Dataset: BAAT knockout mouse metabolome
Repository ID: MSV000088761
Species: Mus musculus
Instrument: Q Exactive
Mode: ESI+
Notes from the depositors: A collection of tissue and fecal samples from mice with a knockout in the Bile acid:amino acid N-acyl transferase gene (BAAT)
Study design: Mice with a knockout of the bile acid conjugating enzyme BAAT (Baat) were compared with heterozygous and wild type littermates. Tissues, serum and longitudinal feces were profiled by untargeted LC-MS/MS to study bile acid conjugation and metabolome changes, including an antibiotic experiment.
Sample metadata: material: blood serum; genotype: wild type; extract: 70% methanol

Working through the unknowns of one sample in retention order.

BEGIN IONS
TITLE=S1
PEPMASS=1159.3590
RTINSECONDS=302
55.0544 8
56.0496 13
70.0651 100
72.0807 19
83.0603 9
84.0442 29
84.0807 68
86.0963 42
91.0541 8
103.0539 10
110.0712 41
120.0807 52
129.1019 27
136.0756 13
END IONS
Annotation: By mass alone: 129.1019 C6H13N2O+, 120.0807 C8H10N+, 110.0712 C5H8N3+, 86.0963 C5H12N+, 84.0807 C5H10N+, 84.0442 C4H6NO+, 72.0807 C4H10N+, 70.0651 C4H8N+.

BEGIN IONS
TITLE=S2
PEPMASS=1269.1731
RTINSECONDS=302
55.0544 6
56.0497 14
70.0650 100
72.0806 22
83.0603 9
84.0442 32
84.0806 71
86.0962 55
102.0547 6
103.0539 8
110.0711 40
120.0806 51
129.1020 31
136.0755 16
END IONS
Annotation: By mass alone: 129.1020 C6H13N2O+, 120.0806 C8H10N+, 110.0711 C5H8N3+, 86.0962 C5H12N+, 84.0806 C5H10N+, 84.0442 C4H6NO+, 72.0806 C4H10N+, 70.0650 C4H8N+.

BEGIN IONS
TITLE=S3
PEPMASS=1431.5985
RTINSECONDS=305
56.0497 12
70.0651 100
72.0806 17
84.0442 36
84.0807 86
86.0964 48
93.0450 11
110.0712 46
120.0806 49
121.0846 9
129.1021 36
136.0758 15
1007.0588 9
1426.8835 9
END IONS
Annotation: By mass alone: 129.1021 C6H13N2O+, 120.0806 C8H10N+, 110.0712 C5H8N3+, 86.0964 C5H12N+, 84.0807 C5H10N+, 84.0442 C4H6NO+, 72.0806 C4H10N+, 70.0651 C4H8N+.

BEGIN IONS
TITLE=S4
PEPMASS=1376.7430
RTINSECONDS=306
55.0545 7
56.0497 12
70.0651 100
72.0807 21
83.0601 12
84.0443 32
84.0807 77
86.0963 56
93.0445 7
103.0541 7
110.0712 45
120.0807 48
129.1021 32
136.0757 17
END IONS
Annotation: By mass alone: 129.1021 C6H13N2O+, 120.0807 C8H10N+, 110.0712 C5H8N3+, 86.0963 C5H12N+, 84.0807 C5H10N+, 84.0443 C4H6NO+, 72.0807 C4H10N+, 70.0651 C4H8N+.

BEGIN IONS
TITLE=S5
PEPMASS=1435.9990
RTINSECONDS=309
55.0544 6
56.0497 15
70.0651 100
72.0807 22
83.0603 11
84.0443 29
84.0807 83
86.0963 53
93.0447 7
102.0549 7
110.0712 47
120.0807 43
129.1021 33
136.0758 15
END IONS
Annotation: By mass alone: 129.1021 C6H13N2O+, 120.0807 C8H10N+, 110.0712 C5H8N3+, 86.0963 C5H12N+, 84.0807 C5H10N+, 84.0443 C4H6NO+, 72.0807 C4H10N+, 70.0651 C4H8N+.

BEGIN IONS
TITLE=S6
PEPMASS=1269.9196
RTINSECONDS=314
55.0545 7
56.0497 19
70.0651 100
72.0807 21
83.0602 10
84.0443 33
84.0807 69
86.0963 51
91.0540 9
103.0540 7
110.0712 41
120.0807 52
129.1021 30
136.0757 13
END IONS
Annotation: By mass alone: 129.1021 C6H13N2O+, 120.0807 C8H10N+, 110.0712 C5H8N3+, 86.0963 C5H12N+, 84.0807 C5H10N+, 84.0443 C4H6NO+, 72.0807 C4H10N+, 70.0651 C4H8N+.

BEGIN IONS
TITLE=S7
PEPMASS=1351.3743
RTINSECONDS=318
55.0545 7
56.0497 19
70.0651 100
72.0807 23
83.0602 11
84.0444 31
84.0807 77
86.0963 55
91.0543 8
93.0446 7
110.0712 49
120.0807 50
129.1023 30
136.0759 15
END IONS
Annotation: By mass alone: 129.1023 C6H13N2O+, 120.0807 C8H10N+, 110.0712 C5H8N3+, 86.0963 C5H12N+, 84.0807 C5H10N+, 84.0444 C4H6NO+, 72.0807 C4H10N+, 70.0651 C4H8N+.

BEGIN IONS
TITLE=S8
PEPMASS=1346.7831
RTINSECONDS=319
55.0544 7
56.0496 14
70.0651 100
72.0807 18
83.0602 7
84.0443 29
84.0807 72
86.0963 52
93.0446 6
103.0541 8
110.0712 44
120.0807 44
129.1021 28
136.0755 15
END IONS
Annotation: By mass alone: 129.1021 C6H13N2O+, 120.0807 C8H10N+, 110.0712 C5H8N3+, 86.0963 C5H12N+, 84.0807 C5H10N+, 84.0443 C4H6NO+, 72.0807 C4H10N+, 70.0651 C4H8N+.

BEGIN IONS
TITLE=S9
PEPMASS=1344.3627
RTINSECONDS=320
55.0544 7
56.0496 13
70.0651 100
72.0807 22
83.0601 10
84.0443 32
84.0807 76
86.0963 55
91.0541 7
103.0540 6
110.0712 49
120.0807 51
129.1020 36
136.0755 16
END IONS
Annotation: By mass alone: 129.1020 C6H13N2O+, 120.0807 C8H10N+, 110.0712 C5H8N3+, 86.0963 C5H12N+, 84.0807 C5H10N+, 84.0443 C4H6NO+, 72.0807 C4H10N+, 70.0651 C4H8N+.

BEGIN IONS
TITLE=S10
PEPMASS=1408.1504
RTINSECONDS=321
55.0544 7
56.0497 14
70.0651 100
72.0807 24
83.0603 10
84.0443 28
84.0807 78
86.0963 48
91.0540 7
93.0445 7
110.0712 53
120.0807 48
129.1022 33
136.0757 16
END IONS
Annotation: By mass alone: 129.1022 C6H13N2O+, 120.0807 C8H10N+, 110.0712 C5H8N3+, 86.0963 C5H12N+, 84.0807 C5H10N+, 84.0443 C4H6NO+, 72.0807 C4H10N+, 70.0651 C4H8N+.

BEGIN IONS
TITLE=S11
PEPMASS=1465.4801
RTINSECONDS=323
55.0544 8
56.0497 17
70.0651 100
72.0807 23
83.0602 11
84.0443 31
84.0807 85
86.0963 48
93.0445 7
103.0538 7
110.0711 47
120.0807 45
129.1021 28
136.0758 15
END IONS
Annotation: By mass alone: 129.1021 C6H13N2O+, 120.0807 C8H10N+, 110.0711 C5H8N3+, 86.0963 C5H12N+, 84.0807 C5H10N+, 84.0443 C4H6NO+, 72.0807 C4H10N+, 70.0651 C4H8N+.

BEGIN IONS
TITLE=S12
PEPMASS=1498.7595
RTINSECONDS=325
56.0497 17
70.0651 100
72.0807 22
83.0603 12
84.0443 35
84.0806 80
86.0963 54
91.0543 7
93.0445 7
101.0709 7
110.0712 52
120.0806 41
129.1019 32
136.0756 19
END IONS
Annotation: By mass alone: 129.1019 C6H13N2O+, 120.0806 C8H10N+, 110.0712 C5H8N3+, 86.0963 C5H12N+, 84.0806 C5H10N+, 84.0443 C4H6NO+, 72.0807 C4H10N+, 70.0651 C4H8N+.

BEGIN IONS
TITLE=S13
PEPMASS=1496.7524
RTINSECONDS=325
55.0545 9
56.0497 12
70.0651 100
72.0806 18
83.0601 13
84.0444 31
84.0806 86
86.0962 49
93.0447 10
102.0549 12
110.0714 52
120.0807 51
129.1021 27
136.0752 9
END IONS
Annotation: By mass alone: 129.1021 C6H13N2O+, 120.0807 C8H10N+, 110.0714 C5H8N3+, 86.0962 C5H12N+, 84.0806 C5H10N+, 84.0444 C4H6NO+, 72.0806 C4H10N+, 70.0651 C4H8N+.

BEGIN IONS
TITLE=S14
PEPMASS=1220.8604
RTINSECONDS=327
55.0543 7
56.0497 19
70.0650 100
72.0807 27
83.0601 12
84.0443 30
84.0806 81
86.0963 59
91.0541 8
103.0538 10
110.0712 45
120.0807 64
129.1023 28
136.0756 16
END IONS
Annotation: By mass alone: 129.1023 C6H13N2O+, 120.0807 C8H10N+, 110.0712 C5H8N3+, 86.0963 C5H12N+, 84.0806 C5H10N+, 84.0443 C4H6NO+, 72.0807 C4H10N+, 70.0650 C4H8N+.

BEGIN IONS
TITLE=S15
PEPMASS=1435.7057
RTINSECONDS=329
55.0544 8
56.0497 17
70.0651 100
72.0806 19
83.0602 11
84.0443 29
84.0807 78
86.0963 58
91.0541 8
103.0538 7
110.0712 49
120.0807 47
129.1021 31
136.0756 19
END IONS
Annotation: By mass alone: 129.1021 C6H13N2O+, 120.0807 C8H10N+, 110.0712 C5H8N3+, 86.0963 C5H12N+, 84.0807 C5H10N+, 84.0443 C4H6NO+, 72.0806 C4H10N+, 70.0651 C4H8N+.

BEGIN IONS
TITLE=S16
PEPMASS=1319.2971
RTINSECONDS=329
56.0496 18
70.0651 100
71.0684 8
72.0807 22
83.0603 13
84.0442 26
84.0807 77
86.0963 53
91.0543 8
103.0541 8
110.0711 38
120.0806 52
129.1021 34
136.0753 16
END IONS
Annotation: By mass alone: 129.1021 C6H13N2O+, 120.0806 C8H10N+, 110.0711 C5H8N3+, 86.0963 C5H12N+, 84.0807 C5H10N+, 84.0442 C4H6NO+, 72.0807 C4H10N+, 70.0651 C4H8N+.

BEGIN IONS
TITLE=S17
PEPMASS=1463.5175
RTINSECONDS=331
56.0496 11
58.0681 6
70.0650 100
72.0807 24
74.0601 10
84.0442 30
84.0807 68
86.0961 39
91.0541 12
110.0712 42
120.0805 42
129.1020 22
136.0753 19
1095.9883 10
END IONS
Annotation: By mass alone: 129.1020 C6H13N2O+, 120.0805 C8H10N+, 110.0712 C5H8N3+, 86.0961 C5H12N+, 84.0807 C5H10N+, 84.0442 C4H6NO+, 72.0807 C4H10N+, 70.0650 C4H8N+.

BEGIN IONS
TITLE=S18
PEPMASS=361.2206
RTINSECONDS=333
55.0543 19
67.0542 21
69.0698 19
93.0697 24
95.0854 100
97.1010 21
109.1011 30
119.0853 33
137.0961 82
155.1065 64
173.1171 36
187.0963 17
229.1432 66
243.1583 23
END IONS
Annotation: By mass alone: 173.1171 C9H17O3+, 155.1065 C9H15O2+, 137.0961 C9H13O+, 119.0853 C9H11+, 109.1011 C8H13+, 97.1010 C7H13+, 95.0854 C7H11+, 93.0697 C7H9+. Candidate ion formulas, none certain: C18H33O7+, score 0.46.

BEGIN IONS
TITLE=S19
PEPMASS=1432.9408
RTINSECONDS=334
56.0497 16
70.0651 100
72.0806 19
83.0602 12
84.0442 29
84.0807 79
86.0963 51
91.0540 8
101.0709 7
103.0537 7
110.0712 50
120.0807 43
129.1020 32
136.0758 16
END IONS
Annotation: By mass alone: 129.1020 C6H13N2O+, 120.0807 C8H10N+, 110.0712 C5H8N3+, 86.0963 C5H12N+, 84.0807 C5H10N+, 84.0442 C4H6NO+, 72.0806 C4H10N+, 70.0651 C4H8N+.

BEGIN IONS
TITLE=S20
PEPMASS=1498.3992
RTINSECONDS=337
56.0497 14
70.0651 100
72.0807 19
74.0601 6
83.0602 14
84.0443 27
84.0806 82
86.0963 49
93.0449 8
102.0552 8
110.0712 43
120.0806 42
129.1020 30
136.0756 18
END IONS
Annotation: By mass alone: 129.1020 C6H13N2O+, 120.0806 C8H10N+, 110.0712 C5H8N3+, 86.0963 C5H12N+, 84.0806 C5H10N+, 84.0443 C4H6NO+, 72.0807 C4H10N+, 70.0651 C4H8N+.

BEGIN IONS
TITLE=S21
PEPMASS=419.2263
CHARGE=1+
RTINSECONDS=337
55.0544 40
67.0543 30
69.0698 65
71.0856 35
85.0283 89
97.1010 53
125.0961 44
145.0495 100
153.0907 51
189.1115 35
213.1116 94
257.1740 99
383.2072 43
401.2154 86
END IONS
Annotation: Precursor loses H2O to 401.2154, C6H10O5 to 257.1740. Ion formula probably C20H35O9+. This ion alone may not settle the call.

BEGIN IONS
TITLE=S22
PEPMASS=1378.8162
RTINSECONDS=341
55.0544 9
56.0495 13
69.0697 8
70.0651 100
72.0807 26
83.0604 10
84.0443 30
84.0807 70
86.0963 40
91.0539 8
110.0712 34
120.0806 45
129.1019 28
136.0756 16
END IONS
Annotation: By mass alone: 129.1019 C6H13N2O+, 120.0806 C8H10N+, 110.0712 C5H8N3+, 86.0963 C5H12N+, 84.0807 C5H10N+, 84.0443 C4H6NO+, 72.0807 C4H10N+, 70.0651 C4H8N+.

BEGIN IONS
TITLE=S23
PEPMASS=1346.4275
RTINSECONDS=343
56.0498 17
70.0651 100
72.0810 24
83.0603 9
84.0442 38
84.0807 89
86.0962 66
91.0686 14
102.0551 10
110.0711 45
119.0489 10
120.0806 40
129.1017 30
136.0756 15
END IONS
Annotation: By mass alone: 129.1017 C6H13N2O+, 120.0806 C8H10N+, 110.0711 C5H8N3+, 86.0962 C5H12N+, 84.0807 C5H10N+, 84.0442 C4H6NO+, 72.0810 C4H10N+, 70.0651 C4H8N+.

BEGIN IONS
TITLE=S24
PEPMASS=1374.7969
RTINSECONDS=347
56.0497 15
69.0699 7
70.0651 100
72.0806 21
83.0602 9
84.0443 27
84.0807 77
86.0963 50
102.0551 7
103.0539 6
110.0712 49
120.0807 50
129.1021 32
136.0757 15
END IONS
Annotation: By mass alone: 129.1021 C6H13N2O+, 120.0807 C8H10N+, 110.0712 C5H8N3+, 86.0963 C5H12N+, 84.0807 C5H10N+, 84.0443 C4H6NO+, 72.0806 C4H10N+, 70.0651 C4H8N+.

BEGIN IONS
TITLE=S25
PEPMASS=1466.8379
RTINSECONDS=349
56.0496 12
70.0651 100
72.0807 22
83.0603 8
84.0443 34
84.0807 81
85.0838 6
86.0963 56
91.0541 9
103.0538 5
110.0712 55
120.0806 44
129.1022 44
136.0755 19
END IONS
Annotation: By mass alone: 129.1022 C6H13N2O+, 120.0806 C8H10N+, 110.0712 C5H8N3+, 86.0963 C5H12N+, 84.0807 C5H10N+, 84.0443 C4H6NO+, 72.0807 C4H10N+, 70.0651 C4H8N+.

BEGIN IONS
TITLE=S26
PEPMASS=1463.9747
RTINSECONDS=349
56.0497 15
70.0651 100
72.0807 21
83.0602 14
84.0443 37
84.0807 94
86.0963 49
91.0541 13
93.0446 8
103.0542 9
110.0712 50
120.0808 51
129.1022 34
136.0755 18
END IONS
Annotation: By mass alone: 129.1022 C6H13N2O+, 120.0808 C8H10N+, 110.0712 C5H8N3+, 86.0963 C5H12N+, 84.0807 C5H10N+, 84.0443 C4H6NO+, 72.0807 C4H10N+, 70.0651 C4H8N+.

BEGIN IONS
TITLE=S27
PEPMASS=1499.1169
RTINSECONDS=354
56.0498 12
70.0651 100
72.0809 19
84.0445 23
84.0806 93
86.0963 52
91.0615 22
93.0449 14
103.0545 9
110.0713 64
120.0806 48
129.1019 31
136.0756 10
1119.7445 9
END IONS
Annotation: By mass alone: 129.1019 C6H13N2O+, 120.0806 C8H10N+, 110.0713 C5H8N3+, 86.0963 C5H12N+, 84.0806 C5H10N+, 84.0445 C4H6NO+, 72.0809 C4H10N+, 70.0651 C4H8N+.

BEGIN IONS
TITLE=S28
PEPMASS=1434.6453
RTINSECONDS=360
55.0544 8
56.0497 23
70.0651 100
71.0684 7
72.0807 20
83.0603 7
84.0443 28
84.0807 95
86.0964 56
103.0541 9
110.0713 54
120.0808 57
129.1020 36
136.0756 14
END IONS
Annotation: By mass alone: 129.1020 C6H13N2O+, 120.0808 C8H10N+, 110.0713 C5H8N3+, 86.0964 C5H12N+, 84.0807 C5H10N+, 84.0443 C4H6NO+, 70.0651 C4H8N+, 56.0497 C3H6N+.

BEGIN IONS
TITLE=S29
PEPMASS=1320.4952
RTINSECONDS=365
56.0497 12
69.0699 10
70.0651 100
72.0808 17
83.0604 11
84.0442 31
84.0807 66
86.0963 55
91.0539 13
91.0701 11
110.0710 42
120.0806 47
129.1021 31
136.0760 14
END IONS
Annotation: By mass alone: 129.1021 C6H13N2O+, 120.0806 C8H10N+, 110.0710 C5H8N3+, 86.0963 C5H12N+, 84.0807 C5H10N+, 84.0442 C4H6NO+, 72.0808 C4H10N+, 70.0651 C4H8N+.
